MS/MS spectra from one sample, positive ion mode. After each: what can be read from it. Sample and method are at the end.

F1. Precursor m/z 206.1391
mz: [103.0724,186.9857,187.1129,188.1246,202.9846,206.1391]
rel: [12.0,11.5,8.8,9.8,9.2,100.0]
Best ion formula, uncertain: C9H20NO4+. Observed at 3.1 min.

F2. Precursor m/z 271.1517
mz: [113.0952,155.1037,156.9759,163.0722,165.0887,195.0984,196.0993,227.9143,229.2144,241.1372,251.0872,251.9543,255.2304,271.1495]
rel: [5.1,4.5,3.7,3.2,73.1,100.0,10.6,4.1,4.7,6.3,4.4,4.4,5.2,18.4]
Best ion formula, uncertain: C10H19N6O3+. This ion alone may not settle the call. Observed at 2.7 min.
Peak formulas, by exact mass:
165.0887: C6H9N6+
195.0984: C7H11N6O+ (loss of C3H8O2)
271.1495: precursor

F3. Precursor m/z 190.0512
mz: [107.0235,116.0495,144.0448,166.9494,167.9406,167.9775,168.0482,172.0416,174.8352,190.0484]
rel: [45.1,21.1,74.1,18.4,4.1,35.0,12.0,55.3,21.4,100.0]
Tentatively Kynurenic acid, O=C(O)c1cc(=O)c2ccccc2[nH]1 (C10H7NO3, [M+H]+). Observed at 2.5 min.

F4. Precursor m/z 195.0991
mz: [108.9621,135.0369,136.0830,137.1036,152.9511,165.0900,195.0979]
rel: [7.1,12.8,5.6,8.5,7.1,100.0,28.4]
Best ion formula, uncertain: C9H16NaO3+. This scan alone may not settle the call. Observed at 2.8 min.

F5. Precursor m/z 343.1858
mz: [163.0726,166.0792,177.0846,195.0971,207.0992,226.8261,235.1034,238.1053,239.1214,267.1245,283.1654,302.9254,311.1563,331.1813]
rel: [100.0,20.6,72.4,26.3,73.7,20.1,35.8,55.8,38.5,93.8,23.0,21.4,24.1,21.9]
Precursor loses C2H4O2 to 283.1654. Observed at 2.9 min.

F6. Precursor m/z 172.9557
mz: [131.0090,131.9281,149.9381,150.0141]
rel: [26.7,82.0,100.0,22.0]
Best ion formula, uncertain: C8H3ClK+. Some main peaks are unassigned, so the spectrum may be mixed. Observed at 3.3 min.

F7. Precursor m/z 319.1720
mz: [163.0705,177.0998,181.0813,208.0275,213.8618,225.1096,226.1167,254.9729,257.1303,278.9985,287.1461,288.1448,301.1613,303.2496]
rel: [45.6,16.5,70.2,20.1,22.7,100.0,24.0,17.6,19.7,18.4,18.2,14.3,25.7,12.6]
Best ion formula, uncertain: C11H23N6O5+. Observed at 2.7 min.
Peak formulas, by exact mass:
163.0705: C5H11N2O4+
181.0813: C5H13N2O5+
225.1096: C8H13N6O2+ (loss of C3H10O3)
226.1167: C8H14N6O2+•
287.1461: C10H19N6O4+ (loss of CH4O)
301.1613: C11H21N6O4+ (loss of H2O)
Candidates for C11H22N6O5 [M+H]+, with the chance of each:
COCN(CO)c1nc(NCO)nc(N(COC)COC)n1 0.17
COCNc1nc(N(CO)COC)nc(N(CO)COC)n1 0.08
not listed 0.75

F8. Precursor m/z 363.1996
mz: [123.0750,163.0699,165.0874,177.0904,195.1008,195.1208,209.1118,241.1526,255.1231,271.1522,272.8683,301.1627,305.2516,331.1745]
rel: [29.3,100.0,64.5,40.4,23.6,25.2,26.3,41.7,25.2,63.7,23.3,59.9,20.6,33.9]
Best ion formula, uncertain: C13H27N6O6+. Observed at 3.1 min.
Peak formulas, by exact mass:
241.1526: C10H19N5O2+•
271.1522: C10H19N6O3+ (loss of C3H8O3)
301.1627: C11H21N6O4+ (loss of C2H6O2)
331.1745: C12H23N6O5+ (loss of CH4O)
Candidates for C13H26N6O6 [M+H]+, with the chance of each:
COCN(COC)c1nc(N(CO)CO)nc(N(COC)COC)n1 0.38
not listed 0.62

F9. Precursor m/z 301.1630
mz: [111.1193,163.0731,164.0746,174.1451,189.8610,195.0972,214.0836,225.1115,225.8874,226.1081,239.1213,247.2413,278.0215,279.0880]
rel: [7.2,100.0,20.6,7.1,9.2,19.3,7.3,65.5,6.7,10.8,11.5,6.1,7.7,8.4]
Ion C11H21N6O4+, likely [M+H]+ of C11H20N6O4; structure open. This scan alone may not settle the call. Observed at 3.0 min.
Peak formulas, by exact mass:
163.0731: C6H7N6+
225.1115: C10H15N3O3+•
Candidates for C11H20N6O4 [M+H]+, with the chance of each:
COCNc1nc(NC(C)=O)nc(N(COC)COC)n1 0.07
COCNc1nc(N(C)COC)nc(N(C=O)COC)n1 0.05
not listed 0.88

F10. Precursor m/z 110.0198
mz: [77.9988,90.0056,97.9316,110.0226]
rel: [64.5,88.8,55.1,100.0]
Probably not a sample metabolite as such: magnesium adduct ion, MgC2H7O2Na+. This scan alone may not settle the call. Observed at 3.0 min.

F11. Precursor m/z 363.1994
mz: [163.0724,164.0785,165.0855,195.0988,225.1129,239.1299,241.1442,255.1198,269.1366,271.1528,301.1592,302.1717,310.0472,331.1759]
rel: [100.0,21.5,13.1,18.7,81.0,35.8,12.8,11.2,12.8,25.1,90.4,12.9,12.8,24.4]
Ion C13H27N6O6+, likely [M+H]+ of C13H26N6O6; structure open. Observed at 3.1 min.
Peak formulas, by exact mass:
163.0724: C6H7N6+
195.0988: C7H11N6O+
255.1198: C11H17N3O4+•
Candidates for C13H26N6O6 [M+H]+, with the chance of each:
COCN(CO)c1nc(N(CO)COC)nc(N(COC)COC)n1 0.51
COCN(COC)c1nc(N(CO)CO)nc(N(COC)COC)n1 0.08
not listed 0.41

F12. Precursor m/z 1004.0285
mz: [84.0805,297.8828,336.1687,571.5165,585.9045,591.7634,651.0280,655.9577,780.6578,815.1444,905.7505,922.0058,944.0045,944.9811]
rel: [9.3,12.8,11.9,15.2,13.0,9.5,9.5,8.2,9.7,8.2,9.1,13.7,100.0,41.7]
Precursor loses C2H4O2 to 944.0045. Low-mass fragments fit 84.0805 C5H10N+. Observed at 2.8 min.

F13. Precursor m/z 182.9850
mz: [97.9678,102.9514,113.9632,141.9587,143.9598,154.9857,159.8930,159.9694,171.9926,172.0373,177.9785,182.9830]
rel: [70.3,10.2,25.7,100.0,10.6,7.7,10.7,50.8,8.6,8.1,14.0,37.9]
Reads as inorganic or metal-containing ion. Observed at 2.5 min.

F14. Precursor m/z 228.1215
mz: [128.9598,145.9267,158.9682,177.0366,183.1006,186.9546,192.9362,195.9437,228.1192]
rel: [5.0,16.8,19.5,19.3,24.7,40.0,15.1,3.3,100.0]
Composition C9H19NNaO4+; not identified further. This ion alone may not settle the call. Observed at 2.6 min.

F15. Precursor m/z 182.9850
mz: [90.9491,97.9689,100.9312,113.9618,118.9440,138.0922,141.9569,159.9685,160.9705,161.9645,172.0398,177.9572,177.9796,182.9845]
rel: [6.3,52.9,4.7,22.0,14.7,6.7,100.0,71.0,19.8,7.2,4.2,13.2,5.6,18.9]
Reads as inorganic or metal-containing ion. Observed at 3.1 min.

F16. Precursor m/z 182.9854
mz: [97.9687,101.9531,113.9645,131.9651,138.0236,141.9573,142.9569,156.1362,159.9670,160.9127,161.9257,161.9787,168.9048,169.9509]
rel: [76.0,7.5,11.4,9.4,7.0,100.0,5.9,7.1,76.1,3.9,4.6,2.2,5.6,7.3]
Reads as inorganic or metal-containing ion. Observed at 3.1 min.

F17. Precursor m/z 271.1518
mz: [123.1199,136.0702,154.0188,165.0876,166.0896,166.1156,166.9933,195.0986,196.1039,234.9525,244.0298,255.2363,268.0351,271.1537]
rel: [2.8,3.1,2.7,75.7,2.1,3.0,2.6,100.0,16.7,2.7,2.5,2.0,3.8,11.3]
Best ion formula, uncertain: C10H19N6O3+. This ion alone may not settle the call. Observed at 2.8 min.
Peak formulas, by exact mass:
165.0876: C6H9N6+
195.0986: C7H11N6O+ (loss of C3H8O2)
271.1537: precursor

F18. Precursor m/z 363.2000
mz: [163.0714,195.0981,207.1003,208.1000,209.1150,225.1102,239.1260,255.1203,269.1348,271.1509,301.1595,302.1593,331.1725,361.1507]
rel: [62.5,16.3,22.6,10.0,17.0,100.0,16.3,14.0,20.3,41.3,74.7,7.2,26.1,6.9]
Ion C13H27N6O6+, likely [M+H]+ of C13H26N6O6; structure open. Observed at 3.2 min.
Peak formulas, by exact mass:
163.0714: C5H11N2O4+
209.1150: C10H15N3O2+•
225.1102: C10H15N3O3+•
239.1260: C11H17N3O3+•
255.1203: C11H17N3O4+•
269.1348: C10H17N6O3+ (loss of C3H10O3)
271.1509: C10H19N6O3+ (loss of C3H8O3)
331.1725: C12H23N6O5+ (loss of CH4O)
Candidates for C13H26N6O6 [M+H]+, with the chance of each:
COCN(CO)c1nc(N(CO)COC)nc(N(COC)COC)n1 0.51
COCN(COC)c1nc(N(CO)CO)nc(N(COC)COC)n1 0.08
not listed 0.41

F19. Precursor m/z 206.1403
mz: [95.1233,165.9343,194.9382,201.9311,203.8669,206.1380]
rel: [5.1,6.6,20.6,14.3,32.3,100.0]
Best ion formula, uncertain: C9H20NO4+. This scan alone may not settle the call. Observed at 2.8 min.

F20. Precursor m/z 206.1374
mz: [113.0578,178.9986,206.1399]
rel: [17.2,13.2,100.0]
Best ion formula, uncertain: C9H20NO4+. This scan alone may not settle the call. Observed at 2.8 min.

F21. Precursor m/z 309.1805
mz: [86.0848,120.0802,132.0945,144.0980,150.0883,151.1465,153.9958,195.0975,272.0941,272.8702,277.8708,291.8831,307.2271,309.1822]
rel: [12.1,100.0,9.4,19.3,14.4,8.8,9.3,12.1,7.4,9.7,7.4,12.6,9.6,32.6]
Tentatively Bestatin, CC(C)CC(NC(=O)C(O)C(N)Cc1ccccc1)C(=O)O or a related isomer (C16H24N2O4, [M+H]+). Observed at 2.9 min.
Peak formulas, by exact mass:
120.0802: C8H10N+
309.1822: precursor
Candidates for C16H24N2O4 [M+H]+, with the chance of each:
Bestatin, CC(C)CC(NC(=O)C(O)C(N)Cc1ccccc1)C(=O)O 0.43
CCCCC(NC(=O)C(O)C(N)Cc1ccccc1)C(=O)O 0.04
not listed 0.53

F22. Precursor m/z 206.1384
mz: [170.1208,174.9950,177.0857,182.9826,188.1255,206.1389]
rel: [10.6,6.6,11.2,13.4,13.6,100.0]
Best ion formula, uncertain: C9H20NO4+. Observed at 2.9 min.

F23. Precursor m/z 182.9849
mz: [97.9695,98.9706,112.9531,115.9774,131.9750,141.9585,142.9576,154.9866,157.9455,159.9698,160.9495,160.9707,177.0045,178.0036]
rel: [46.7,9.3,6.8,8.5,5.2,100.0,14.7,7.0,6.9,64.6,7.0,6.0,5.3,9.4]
Reads as inorganic or metal-containing ion. Observed at 3.0 min.

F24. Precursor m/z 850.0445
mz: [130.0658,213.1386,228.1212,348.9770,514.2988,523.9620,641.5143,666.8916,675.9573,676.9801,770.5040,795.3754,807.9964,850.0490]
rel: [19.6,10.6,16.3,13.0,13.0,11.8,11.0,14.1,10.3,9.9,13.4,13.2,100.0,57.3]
Precursor loses C3H6 to 807.9964. Low-mass fragments fit 130.0658 C9H8N+. Often a marker: 130.0658 (indole methylene); isomers are possible. Observed at 3.2 min.

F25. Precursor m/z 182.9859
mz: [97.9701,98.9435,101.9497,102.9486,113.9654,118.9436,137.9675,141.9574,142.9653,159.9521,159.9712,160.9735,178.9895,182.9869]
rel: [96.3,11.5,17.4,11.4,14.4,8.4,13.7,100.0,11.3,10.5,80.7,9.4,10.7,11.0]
Reads as inorganic or metal-containing ion. Observed at 2.8 min.

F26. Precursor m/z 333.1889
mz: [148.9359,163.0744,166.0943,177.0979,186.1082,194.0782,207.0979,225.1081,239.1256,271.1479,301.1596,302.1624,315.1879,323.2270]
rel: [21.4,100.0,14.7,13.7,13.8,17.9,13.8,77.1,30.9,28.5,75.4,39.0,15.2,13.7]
Tentatively COCNc1nc(N(CO)COC)nc(N(COC)COC)n1 or a related isomer (C12H24N6O5, [M+H]+). This scan alone may not settle the call. Observed at 3.3 min.
Peak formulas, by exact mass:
177.0979: C5H13N4O3+
194.0782: C5H12N3O5+
207.0979: C7H15N2O5+
239.1256: C9H15N6O2+ (loss of C3H10O3)
301.1596: C11H21N6O4+ (loss of CH4O)
Candidates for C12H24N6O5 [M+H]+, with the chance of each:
COCN(COC)c1nc(NCO)nc(N(COC)COC)n1 0.23
COCNc1nc(N(CO)COC)nc(N(COC)COC)n1 0.20
COCN(C)c1nc(N(CO)COC)nc(N(CO)COC)n1 0.08
not listed 0.49

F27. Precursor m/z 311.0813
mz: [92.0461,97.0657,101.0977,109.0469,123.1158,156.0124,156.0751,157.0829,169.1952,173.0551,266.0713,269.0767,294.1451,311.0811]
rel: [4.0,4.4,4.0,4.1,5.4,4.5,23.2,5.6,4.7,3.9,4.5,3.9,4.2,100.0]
Composition C12H15N4O4S+; not identified further. This scan alone may not settle the call. Observed at 3.3 min.

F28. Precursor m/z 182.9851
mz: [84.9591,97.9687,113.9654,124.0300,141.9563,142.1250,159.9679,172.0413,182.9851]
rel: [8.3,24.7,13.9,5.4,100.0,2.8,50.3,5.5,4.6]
Reads as inorganic or metal-containing ion. Observed at 2.5 min.

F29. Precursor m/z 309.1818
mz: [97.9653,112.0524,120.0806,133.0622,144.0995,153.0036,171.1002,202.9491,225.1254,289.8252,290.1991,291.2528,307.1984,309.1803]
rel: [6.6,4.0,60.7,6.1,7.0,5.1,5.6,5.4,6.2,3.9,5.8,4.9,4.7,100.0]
Tentatively Bestatin, CC(C)CC(NC(=O)C(O)C(N)Cc1ccccc1)C(=O)O or a related isomer (C16H24N2O4, [M+H]+). Observed at 2.9 min.
Peak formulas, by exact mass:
120.0806: C8H10N+
309.1803: precursor
Candidates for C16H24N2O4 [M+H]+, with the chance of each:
Bestatin, CC(C)CC(NC(=O)C(O)C(N)Cc1ccccc1)C(=O)O 0.43
not listed 0.57

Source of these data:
Organism: Homo sapiens
MS platform: maXis
Preparation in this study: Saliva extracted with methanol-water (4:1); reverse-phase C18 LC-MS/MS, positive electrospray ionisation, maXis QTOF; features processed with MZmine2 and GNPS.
Clinical group: severe dental caries
Method: C18 reverse phase, ESI positive, maXis
Material: saliva
Extract: methanol-water (4:1)
Dentition stage: Primary
Study: Children Saliva
